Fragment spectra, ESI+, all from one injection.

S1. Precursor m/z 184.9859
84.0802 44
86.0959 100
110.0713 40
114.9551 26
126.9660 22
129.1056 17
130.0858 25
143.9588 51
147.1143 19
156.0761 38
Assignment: Reads as inorganic or metal-containing ion. A better scan would help confirm this. Confidence 0.78. RT 0.5 min.

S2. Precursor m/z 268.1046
119.0341 6 "C4H7O4+"
136.0620 100 "C5H6N5+ protonated adenine"
137.0464 24 "C5H5N4O+"
152.0568 6 "C5H6N5O+"
268.1045 11 "precursor"
Assignment: Likely Adenosine, Nc1ncnc2c1ncn2C1OC(CO)C(O)C1O (C10H13N5O4, [M+H]+). Confidence 0.83. RT 0.5 min.
Candidates for C10H13N5O4 [M+H]+, with the chance of each: Adenosine, Nc1ncnc2c1ncn2C1OC(CO)C(O)C1O 0.83; not listed 0.17

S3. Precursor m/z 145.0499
81.0332 9 "C5H5O+ (CH2O2 + H2O lost)"
84.9600 20
99.0433 81 "C5H7O2+ (CH2O2 lost)"
103.0534 14
111.0421 8
118.0642 6
127.0395 58 "C6H7O3+ (H2O lost)"
127.0740 10
139.0283 6
145.0496 100 "precursor"
Assignment: Composition C6H9O4+; not identified further. A better scan would help confirm this. Confidence 0.98. RT 0.6 min.

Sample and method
Species: Eggerthella lenta
MS platform: maXis
Preparation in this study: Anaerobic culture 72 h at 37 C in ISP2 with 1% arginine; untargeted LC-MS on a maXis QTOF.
This injection: medium: ISP2 with 1% arginine; method: maXis; strain: Valencia; time: 72 h; setting: anaerobic, 37 C
Dataset: UCSF E lenta cultures of 30 isolates
